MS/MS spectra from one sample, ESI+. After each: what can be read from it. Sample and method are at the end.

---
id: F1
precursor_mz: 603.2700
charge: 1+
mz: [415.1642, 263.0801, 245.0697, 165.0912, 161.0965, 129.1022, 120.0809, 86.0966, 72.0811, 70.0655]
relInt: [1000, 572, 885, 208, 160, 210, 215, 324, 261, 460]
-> Small ions: 120.0809 C8H10N+, 86.0966 C5H12N+, 72.0811 C4H10N+, 70.0655 C4H8N+. Possible markers: 120.0809 (phenylalanine immonium), 86.0966 (leucine or isoleucine immonium), 70.0655 (proline immonium). RT 2.8 min.

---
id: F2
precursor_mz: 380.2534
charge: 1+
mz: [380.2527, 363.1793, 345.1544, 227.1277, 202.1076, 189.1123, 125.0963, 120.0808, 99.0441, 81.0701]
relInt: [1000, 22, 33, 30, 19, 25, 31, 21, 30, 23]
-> Small ions: 120.0808 C8H10N+, 81.0701 C6H9+. Possible markers: 120.0808 (phenylalanine immonium). RT 3.1 min.

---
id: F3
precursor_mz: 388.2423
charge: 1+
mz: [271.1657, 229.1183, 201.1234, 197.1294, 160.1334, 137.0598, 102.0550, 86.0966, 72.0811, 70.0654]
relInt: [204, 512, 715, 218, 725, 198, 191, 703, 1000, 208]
assignment: ["C13H23N2O4+", "C10H17N2O4+", "C9H17N2O3+", "C10H17N2O2+", "C8H18NO2+", "C8H9O2+", "C4H8NO2+", "C5H12N+", "C4H10N+", "C4H8N+"]
-> Ion formula probably C18H34N3O6+. This scan alone may not settle the call. Confidence 0.72. RT 2.8 min.

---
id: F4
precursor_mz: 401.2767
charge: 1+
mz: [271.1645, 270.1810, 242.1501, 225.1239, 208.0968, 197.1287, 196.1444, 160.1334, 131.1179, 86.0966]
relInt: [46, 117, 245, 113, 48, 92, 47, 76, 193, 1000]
assignment: ["C13H23N2O4+", "C13H24N3O3+", "C11H20N3O3+", "C11H17N2O3+", "C11H14NO3+", "C10H17N2O2+", "C10H18N3O+", "C8H18NO2+", "C6H15N2O+", "C5H12N+"]
-> Likely formula C19H36N4O5 ([M+H]+, ion C19H37N4O5+). Confidence 0.71. RT 2.9 min.

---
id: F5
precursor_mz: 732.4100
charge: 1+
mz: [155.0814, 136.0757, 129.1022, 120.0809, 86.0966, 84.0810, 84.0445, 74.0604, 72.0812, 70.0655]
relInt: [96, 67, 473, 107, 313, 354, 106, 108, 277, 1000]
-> Small ions: 120.0809 C8H10N+, 86.0966 C5H12N+, 84.0810 C5H10N+, 84.0445 C4H6NO+, 74.0604 C3H8NO+, 72.0812 C4H10N+, 70.0655 C4H8N+. Possible markers: 84.0810 (lysine or pipecolate immonium), 70.0655 (proline immonium). RT 3.0 min.

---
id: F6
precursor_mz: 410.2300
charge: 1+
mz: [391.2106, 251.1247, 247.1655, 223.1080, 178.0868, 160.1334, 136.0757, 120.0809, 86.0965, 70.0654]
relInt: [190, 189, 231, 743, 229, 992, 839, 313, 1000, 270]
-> Small ions: 120.0809 C8H10N+, 86.0965 C5H12N+, 70.0654 C4H8N+. Possible markers: 120.0809 (phenylalanine immonium), 86.0965 (leucine or isoleucine immonium), 70.0654 (proline immonium). RT 2.8 min.

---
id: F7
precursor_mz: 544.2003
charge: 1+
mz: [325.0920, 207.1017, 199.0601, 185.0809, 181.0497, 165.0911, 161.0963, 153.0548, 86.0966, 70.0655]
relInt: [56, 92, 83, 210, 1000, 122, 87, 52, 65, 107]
assignment: ["C15H17O8+", "C12H15O3+", "C9H11O5+", "C9H13O4+", "C9H9O4+", "C10H13O2+", "C11H13O+", "C8H9O3+", null, null]
-> [M+NH4]+ of C24H30O13; a weak lead is COc1cc(C(=O)OCC2OC(Oc3cc(OC)c(OC)c(OC)c3)C(O)C(O)C2O)cc(OC)c1O or something close to it. Likely class: Tannins. Confidence 0.52. RT 2.9 min.
Structure candidates for C24H30O13 [M+NH4]+, most likely first: COc1cc(C(=O)OCC2OC(Oc3cc(OC)c(OC)c(OC)c3)C(O)C(O)C2O)cc(OC)c1O: 0.38; other: 0.62

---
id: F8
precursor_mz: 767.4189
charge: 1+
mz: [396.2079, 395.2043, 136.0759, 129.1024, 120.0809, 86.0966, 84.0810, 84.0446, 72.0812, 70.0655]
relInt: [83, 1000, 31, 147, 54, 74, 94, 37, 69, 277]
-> Small ions: 120.0809 C8H10N+, 86.0966 C5H12N+, 84.0810 C5H10N+, 72.0812 C4H10N+, 70.0655 C4H8N+. Possible markers: 70.0655 (proline immonium). RT 2.7 min.

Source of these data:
Organism or sample type: Homo sapiens
Acquired on: Q Exactive
Preparation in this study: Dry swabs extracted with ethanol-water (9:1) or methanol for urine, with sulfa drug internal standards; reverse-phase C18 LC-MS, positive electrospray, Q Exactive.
Sample: extract: ethanol-water (9:1); method: C18 positive ESI, Q Exactive; clinical group: healthy; material: vagina
Study: Amerindians UrbanizationGradient
